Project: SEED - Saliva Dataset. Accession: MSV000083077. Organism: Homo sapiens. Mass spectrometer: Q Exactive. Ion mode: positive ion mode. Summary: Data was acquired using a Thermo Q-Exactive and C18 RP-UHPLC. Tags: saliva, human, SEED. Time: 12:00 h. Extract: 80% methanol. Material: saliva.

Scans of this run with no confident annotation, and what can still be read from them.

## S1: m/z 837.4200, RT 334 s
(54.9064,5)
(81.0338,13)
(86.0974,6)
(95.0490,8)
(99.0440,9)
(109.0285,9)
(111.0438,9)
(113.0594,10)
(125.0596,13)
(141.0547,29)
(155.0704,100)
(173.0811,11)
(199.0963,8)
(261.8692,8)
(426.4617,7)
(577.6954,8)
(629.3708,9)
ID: Small ions: 155.0704 C8H11O3+, 141.0547 C7H9O3+, 109.0285 C6H5O2+, 99.0440 C5H7O2+, 81.0338 C5H5O+.

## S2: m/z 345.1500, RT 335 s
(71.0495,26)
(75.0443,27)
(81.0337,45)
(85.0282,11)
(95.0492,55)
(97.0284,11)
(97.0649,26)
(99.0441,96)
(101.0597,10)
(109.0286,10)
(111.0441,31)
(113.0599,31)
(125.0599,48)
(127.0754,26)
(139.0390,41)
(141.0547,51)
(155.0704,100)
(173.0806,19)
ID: Small ions: 155.0704 C8H11O3+, 141.0547 C7H9O3+, 139.0390 C7H7O3+, 127.0754 C7H11O2+, 125.0599 C7H9O2+, 113.0599 C6H9O2+, 111.0441 C6H7O2+, 109.0286 C6H5O2+, 101.0597 C5H9O2+, 99.0441 C5H7O2+, 97.0649 C6H9O+, 97.0284 C5H5O2+, 95.0492 C6H7O+, 85.0282 C4H5O2+, 81.0337 C5H5O+, 75.0443 C3H7O2+, 71.0495 C4H7O+. Formula candidates: C23H21O3+, score 0.08.

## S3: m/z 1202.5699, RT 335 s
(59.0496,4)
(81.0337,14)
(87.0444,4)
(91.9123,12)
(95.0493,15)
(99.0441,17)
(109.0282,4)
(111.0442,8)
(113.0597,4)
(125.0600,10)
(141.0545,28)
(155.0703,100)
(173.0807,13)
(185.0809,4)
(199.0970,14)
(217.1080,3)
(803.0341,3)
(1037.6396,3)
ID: Small ions: 155.0703 C8H11O3+, 125.0600 C7H9O2+, 111.0442 C6H7O2+, 99.0441 C5H7O2+, 95.0493 C6H7O+, 81.0337 C5H5O+.

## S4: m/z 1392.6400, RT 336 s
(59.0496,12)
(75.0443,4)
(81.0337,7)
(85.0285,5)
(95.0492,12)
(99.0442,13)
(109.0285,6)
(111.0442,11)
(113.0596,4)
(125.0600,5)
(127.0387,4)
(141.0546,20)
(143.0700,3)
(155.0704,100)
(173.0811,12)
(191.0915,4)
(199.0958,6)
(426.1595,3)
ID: Small ions: 155.0704 C8H11O3+, 141.0546 C7H9O3+, 125.0600 C7H9O2+, 111.0442 C6H7O2+, 109.0285 C6H5O2+, 99.0442 C5H7O2+, 95.0492 C6H7O+, 85.0285 C4H5O2+, 81.0337 C5H5O+, 59.0496 C3H7O+.

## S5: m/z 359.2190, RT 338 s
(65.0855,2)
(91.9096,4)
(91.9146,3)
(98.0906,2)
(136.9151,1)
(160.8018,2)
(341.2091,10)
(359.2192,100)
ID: Best ion formula, uncertain: C20H32NaO4+.

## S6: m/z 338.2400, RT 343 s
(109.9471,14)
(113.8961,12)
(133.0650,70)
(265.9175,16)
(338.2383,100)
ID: Best ion formula, uncertain: C20H33O4+. What was isolated is the M+1 isotope of that ion. Estimated probability 0.53.

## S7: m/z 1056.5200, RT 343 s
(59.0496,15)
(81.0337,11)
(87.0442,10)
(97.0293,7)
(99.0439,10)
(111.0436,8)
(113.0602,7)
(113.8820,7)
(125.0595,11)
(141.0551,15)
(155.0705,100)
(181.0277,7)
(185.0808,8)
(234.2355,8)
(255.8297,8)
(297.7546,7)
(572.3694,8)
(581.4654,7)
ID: Small ions: 155.0705 C8H11O3+, 141.0551 C7H9O3+, 113.0602 C6H9O2+, 87.0442 C4H7O2+, 81.0337 C5H5O+, 59.0496 C3H7O+.

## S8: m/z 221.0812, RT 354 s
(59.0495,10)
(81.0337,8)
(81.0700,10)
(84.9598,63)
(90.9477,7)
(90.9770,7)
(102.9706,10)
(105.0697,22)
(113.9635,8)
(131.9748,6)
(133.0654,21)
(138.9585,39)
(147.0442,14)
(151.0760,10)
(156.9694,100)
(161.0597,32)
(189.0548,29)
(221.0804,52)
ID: Ion formula C12H13O4+; adduct and structure open. A better scan would help confirm this. Some main peaks are unassigned, so the spectrum may be mixed.
